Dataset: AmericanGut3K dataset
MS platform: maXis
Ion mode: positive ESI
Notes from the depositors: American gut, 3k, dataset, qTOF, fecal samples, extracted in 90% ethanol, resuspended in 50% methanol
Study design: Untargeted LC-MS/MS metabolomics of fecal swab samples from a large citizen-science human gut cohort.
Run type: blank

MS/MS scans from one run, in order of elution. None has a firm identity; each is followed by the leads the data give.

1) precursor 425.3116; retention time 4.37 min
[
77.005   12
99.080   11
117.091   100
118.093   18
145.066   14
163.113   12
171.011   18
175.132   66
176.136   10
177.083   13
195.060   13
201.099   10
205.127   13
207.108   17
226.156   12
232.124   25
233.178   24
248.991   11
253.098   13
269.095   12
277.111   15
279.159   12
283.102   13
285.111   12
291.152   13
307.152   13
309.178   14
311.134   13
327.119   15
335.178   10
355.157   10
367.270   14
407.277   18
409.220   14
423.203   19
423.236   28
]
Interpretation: Tentatively PPG (7), CC(O)COC(C)COC(C)COC(C)COC(C)COC(C)COC(C)CO (C21H44O8, [M+H]+).

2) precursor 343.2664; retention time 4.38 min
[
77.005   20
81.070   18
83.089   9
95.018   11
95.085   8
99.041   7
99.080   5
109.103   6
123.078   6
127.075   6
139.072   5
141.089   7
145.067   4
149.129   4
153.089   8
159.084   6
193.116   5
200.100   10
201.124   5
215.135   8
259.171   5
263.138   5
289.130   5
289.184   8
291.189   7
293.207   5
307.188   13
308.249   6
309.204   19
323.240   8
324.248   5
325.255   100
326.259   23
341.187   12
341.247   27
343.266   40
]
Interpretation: Ion formula probably C20H39O2S+. Estimated probability 0.57.
Peaks:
77.005 = C2H5OS+
81.070 = C6H9+
95.085 = C7H11+
99.080 = C6H11O+
127.075 = C7H11O2+
159.084 = C8H15OS+ loss of C12H24O
259.171 = C14H27O2S+ loss of C6H12
325.255 = C20H37OS+ loss of H2O
343.266 = precursor

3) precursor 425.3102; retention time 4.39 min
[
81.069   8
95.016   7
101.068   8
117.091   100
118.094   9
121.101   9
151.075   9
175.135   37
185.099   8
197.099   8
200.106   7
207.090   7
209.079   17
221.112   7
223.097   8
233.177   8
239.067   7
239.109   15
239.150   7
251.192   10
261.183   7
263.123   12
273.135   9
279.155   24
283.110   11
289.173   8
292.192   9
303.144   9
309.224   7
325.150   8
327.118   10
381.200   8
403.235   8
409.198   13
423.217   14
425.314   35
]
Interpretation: Tentatively PPG (7), CC(O)COC(C)COC(C)COC(C)COC(C)COC(C)COC(C)CO (C21H44O8, [M+H]+).

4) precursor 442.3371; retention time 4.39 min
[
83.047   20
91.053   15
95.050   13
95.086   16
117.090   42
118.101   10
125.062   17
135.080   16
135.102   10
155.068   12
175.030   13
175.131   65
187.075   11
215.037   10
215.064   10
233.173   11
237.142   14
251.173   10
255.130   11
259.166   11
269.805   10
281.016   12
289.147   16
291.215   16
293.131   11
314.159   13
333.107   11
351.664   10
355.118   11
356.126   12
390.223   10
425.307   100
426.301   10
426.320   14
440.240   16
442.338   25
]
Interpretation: Ion formula probably C21H48NO8+.

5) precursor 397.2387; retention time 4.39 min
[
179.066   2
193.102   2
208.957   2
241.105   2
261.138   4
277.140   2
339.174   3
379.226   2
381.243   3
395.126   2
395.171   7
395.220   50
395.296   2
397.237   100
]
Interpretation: Ion formula probably C26H29N4+.

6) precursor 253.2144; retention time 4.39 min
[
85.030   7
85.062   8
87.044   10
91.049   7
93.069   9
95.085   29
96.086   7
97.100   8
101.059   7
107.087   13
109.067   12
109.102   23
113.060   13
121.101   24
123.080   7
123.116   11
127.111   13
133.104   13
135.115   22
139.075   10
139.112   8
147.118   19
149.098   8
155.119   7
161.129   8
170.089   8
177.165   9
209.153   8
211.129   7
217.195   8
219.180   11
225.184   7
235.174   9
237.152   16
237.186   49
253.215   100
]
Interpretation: Ion formula C16H29O2+; adduct and structure open. This scan alone may not settle the call.

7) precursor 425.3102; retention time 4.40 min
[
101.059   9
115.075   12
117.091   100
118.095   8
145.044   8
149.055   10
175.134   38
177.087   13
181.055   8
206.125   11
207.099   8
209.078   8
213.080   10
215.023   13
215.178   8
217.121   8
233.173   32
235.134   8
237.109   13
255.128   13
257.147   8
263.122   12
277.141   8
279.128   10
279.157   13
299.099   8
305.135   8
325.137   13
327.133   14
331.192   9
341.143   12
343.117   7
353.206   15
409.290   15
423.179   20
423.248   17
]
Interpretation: Tentatively PPG (7), CC(O)COC(C)COC(C)COC(C)COC(C)COC(C)COC(C)CO (C21H44O8, [M+H]+).

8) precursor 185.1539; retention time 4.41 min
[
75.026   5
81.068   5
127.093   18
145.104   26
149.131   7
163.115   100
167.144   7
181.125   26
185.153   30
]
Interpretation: C11H21O2+; most likely C11H20O2 as [M+H]+. No structure assigned. Much of the strong signal is not assigned to this ion.

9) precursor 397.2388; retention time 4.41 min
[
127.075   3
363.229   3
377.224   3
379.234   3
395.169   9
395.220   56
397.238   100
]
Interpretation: Ion formula probably C26H29N4+.

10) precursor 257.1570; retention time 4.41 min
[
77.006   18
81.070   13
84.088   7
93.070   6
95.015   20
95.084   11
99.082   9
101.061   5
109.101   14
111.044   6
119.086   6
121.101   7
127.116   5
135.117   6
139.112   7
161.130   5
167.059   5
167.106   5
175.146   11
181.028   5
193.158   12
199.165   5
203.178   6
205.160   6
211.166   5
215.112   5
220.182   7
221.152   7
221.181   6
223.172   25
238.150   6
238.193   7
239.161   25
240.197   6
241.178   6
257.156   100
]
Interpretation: Precursor loses HCl to 221.181. Small ions: 139.112 C9H15O+, 135.117 C10H15+, 121.101 C9H13+, 111.044 C6H7O2+, 109.101 C8H13+, 93.070 C7H9+, 81.070 C6H9+. No formula scored well. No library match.

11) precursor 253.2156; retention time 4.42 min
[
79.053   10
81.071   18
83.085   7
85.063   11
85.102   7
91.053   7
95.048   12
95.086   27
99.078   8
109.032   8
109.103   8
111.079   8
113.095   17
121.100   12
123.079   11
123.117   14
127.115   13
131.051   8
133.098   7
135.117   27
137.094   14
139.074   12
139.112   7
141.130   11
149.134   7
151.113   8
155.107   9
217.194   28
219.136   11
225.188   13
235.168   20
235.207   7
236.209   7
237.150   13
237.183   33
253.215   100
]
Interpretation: Ion formula C16H29O2+; adduct and structure open.

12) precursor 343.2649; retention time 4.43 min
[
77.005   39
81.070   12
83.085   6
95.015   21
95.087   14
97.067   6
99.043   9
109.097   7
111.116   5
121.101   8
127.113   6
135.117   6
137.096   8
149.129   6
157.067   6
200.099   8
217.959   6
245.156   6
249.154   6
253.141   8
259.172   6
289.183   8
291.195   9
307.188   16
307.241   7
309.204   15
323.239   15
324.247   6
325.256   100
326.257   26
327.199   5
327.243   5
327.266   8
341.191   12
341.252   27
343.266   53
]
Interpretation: Small ions: 137.096 C9H13O+, 135.117 C10H15+, 121.101 C9H13+, 111.116 C8H15+, 83.085 C6H11+, 81.070 C6H9+. No formula scored well. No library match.

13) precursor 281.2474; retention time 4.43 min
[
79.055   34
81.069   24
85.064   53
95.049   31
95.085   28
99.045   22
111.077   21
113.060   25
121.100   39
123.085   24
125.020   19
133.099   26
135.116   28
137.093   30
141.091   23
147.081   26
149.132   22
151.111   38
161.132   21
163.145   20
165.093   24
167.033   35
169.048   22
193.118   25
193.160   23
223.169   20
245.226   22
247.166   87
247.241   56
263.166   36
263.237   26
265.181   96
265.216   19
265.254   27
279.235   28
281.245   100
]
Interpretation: Ion formula C18H33O2+; adduct and structure open.

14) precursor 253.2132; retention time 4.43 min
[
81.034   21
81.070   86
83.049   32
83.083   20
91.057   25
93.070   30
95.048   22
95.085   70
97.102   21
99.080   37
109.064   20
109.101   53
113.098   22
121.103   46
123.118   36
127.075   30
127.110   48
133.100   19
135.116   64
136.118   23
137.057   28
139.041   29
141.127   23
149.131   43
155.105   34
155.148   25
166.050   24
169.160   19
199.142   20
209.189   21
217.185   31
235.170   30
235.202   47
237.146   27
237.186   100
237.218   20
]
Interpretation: Precursor loses H2O to 235.202. Small ions: 149.131 C11H17+. No formula scored well. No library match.

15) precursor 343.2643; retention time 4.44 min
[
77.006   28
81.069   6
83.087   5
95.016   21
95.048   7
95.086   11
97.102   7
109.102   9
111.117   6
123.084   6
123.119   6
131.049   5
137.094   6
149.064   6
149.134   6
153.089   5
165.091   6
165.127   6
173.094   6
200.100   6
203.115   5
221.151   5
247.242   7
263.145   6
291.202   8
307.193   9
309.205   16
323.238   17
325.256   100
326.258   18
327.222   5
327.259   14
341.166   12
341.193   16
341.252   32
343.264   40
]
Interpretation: Small ions: 111.117 C8H15+, 95.086 C7H11+, 81.069 C6H9+. No formula scored well. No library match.
